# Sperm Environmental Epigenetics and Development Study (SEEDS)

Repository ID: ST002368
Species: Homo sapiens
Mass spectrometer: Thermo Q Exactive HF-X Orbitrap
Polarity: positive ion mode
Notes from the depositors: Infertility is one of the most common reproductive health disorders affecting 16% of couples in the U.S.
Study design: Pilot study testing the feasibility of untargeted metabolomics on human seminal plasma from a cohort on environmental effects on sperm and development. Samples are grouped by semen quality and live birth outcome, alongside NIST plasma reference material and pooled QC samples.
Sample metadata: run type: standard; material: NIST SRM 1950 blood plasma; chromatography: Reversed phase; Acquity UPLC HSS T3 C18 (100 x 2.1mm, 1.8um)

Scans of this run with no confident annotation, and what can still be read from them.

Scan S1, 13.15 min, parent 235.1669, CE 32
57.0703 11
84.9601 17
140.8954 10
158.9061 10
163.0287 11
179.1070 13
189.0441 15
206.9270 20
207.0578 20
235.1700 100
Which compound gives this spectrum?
Low-mass fragments fit 57.0703 C4H9+. The spectrum may be mixed.

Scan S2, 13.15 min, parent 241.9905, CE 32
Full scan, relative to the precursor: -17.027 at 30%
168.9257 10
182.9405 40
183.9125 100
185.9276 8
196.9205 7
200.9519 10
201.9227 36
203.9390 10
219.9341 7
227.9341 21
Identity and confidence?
Likely inorganic or metal-containing ion. Confidence 0.80.

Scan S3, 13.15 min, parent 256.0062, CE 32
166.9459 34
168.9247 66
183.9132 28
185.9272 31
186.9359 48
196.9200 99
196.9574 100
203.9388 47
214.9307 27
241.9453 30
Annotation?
Likely inorganic or metal-containing ion. Confidence 0.80. The spectrum may be mixed.

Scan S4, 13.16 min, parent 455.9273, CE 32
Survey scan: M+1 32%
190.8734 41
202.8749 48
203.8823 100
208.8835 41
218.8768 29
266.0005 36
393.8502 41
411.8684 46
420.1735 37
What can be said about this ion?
Likely inorganic or metal-containing ion. Confidence 0.65.

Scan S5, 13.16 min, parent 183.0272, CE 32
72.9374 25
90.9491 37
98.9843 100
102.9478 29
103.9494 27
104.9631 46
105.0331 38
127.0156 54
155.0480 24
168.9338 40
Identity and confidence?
Likely inorganic or metal-containing ion. Confidence 0.80. The spectrum may be mixed.

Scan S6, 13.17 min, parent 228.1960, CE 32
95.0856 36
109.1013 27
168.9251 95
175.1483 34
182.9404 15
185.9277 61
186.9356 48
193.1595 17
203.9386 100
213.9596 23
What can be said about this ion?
Composition C13H26NO2+; not identified further. A better scan would help confirm this. Some main peaks are unassigned, so the spectrum may be mixed. The spectrum may be mixed.

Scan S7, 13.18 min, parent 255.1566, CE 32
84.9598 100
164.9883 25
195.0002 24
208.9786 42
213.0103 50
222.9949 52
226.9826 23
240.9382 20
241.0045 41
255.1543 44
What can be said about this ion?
Unknown. The spectrum may be mixed.

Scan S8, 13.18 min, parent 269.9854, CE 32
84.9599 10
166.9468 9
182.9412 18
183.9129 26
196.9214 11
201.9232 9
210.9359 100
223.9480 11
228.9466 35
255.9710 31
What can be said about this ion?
Likely inorganic or metal-containing ion. Confidence 0.80.

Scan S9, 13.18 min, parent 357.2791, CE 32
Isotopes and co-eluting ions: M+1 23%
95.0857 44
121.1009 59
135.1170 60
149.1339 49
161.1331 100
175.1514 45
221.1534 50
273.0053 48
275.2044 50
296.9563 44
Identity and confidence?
Composition C24H37O2+; not identified further.

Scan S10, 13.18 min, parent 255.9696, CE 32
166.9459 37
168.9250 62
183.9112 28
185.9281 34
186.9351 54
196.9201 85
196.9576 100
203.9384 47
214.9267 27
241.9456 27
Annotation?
Likely inorganic or metal-containing ion. Confidence 0.80. The spectrum may be mixed.

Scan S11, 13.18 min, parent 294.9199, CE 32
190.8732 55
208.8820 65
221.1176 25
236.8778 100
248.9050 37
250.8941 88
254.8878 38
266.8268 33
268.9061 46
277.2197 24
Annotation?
Likely inorganic or metal-containing ion. Confidence 0.80. The spectrum may be mixed.

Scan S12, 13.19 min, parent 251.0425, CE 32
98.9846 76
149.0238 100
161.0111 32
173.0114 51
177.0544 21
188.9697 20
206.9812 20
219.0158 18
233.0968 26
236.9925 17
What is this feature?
Likely metal adduct ion. Confidence 0.53. The spectrum may be mixed.

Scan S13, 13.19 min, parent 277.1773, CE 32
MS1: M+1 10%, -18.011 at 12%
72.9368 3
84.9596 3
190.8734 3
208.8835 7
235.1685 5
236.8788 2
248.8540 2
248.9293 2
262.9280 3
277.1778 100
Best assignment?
Likely inorganic or metal-containing ion. Confidence 0.80.

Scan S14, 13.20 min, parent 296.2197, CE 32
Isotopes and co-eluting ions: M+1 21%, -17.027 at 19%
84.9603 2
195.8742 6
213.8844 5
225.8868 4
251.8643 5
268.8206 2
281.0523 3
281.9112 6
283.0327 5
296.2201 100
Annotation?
Likely inorganic or metal-containing ion. Confidence 0.80.

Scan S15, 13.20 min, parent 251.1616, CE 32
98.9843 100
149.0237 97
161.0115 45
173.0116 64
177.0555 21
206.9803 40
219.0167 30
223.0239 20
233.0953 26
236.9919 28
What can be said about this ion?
Not annotated. The spectrum may be mixed.

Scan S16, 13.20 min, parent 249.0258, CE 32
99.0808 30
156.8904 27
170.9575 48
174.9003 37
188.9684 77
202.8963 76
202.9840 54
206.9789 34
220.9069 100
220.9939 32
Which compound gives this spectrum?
Likely inorganic or metal-containing ion. Confidence 0.80. The spectrum may be mixed.

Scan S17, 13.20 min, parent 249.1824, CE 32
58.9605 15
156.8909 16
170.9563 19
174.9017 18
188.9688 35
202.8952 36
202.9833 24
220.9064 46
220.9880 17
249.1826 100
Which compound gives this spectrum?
Likely inorganic or metal-containing ion. Confidence 0.80. The spectrum may be mixed.

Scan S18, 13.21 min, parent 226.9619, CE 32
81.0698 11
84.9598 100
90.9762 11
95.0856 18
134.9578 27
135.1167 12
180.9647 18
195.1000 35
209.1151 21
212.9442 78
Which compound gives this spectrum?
Not annotated. The spectrum may be mixed.

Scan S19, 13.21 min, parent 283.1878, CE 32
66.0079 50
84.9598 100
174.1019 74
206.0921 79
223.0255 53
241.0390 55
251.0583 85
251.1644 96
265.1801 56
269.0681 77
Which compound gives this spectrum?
Best ion formula, uncertain: C14H28NaO4+. A better scan would help confirm this. Some main peaks are unassigned, so the spectrum may be mixed. The spectrum may be mixed.

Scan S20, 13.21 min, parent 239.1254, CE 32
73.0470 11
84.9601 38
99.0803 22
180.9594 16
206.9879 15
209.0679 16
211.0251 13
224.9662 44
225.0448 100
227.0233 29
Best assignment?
Likely siloxane background ion. Confidence 0.95. The spectrum may be mixed.

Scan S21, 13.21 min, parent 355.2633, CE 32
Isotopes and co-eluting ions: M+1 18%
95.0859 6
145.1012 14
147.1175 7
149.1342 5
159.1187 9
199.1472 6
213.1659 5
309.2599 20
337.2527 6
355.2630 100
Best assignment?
Composition C24H35O2+; not identified further. A better scan would help confirm this.

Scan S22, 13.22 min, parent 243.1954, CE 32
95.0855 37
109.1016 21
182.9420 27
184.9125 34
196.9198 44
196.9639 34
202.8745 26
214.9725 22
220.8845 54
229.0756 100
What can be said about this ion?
Composition C14H27O3+; not identified further. A better scan would help confirm this. Some main peaks are unassigned, so the spectrum may be mixed. The spectrum may be mixed.

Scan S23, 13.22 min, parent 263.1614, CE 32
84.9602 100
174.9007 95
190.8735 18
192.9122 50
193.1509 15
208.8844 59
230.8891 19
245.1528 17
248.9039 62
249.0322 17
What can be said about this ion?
Likely inorganic or metal-containing ion. Confidence 0.80. The spectrum may be mixed.

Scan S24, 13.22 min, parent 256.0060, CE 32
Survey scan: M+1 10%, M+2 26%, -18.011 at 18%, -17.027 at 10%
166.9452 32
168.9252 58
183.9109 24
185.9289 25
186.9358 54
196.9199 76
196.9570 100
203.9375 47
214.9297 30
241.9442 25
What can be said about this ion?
Likely inorganic or metal-containing ion. Confidence 0.80.

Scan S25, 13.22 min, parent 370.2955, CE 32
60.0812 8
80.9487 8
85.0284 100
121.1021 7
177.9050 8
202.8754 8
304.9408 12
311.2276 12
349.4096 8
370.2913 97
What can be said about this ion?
Ranked ion formulas (unconfirmed): C21H40NO4+ 0.56. Under C21H40NO4+: peaks explained: 121.1021 C9H13+, 85.0284 C4H5O2+, 60.0812 C3H10N+. The spectrum may be mixed.

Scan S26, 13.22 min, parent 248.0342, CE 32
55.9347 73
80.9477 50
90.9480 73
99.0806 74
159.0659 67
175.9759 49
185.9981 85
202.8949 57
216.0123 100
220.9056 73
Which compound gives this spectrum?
Likely inorganic or metal-containing ion. Confidence 0.80.

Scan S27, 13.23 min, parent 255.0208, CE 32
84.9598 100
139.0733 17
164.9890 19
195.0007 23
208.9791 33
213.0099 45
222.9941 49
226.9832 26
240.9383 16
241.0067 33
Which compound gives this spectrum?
Reads as calcium adduct ion (CaC6H15O6S+). Confidence 0.57. The spectrum may be mixed.

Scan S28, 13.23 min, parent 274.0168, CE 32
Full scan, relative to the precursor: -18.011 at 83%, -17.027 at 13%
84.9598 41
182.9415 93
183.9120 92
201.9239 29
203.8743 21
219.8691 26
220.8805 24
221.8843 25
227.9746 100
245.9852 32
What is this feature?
Likely inorganic or metal-containing ion. Confidence 0.80.

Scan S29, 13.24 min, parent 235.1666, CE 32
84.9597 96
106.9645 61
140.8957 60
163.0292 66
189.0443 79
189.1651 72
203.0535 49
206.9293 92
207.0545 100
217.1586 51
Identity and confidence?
No confident match or formula. The spectrum may be mixed.

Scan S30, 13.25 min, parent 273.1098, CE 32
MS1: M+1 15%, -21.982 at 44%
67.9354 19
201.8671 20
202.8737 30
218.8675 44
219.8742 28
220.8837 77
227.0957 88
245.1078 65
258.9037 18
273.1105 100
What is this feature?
Likely inorganic or metal-containing ion. A better scan would help confirm this. Confidence 0.78.

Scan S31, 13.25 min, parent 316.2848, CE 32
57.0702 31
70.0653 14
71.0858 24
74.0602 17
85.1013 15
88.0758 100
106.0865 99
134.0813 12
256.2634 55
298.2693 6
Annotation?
Likely formula C18H37NO3 ([M+H]+, ion C18H38NO3+). Confidence 0.70. The spectrum may be mixed.
Annotated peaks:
m/z 57.0702 C4H9+
m/z 70.0653 C4H8N+
m/z 71.0858 C5H11+
m/z 74.0602 C3H8NO+
m/z 85.1013 C6H13+
m/z 88.0758 C4H10NO+
m/z 106.0865 C4H12NO2+
m/z 134.0813 C5H12NO3+
m/z 256.2634 C16H34NO+ loss of C2H4O2
Candidates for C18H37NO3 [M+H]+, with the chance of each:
N,N-bis(2-hydroxyethyl)tetradecanamide, CCCCCCCCCCCCCC(=O)N(CCO)CCO 25%
something else 75%

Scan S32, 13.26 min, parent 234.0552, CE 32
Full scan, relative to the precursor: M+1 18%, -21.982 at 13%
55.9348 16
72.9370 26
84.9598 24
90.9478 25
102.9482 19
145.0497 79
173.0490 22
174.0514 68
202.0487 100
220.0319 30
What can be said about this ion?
Low-mass fragments fit 145.0497 C6H9O4+.

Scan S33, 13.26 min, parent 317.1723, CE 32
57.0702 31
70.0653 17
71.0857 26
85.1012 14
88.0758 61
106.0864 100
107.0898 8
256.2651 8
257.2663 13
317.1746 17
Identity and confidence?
Low-mass fragments fit 106.0864 C4H12NO2+, 88.0758 C4H10NO+, 85.1012 C6H13+, 71.0857 C5H11+, 70.0653 C4H8N+, 57.0702 C4H9+. The spectrum may be mixed.

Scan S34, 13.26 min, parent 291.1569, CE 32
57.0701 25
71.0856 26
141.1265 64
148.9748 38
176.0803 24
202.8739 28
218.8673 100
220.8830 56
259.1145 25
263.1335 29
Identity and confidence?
Likely inorganic or metal-containing ion. A better scan would help confirm this. Confidence 0.78. The spectrum may be mixed.
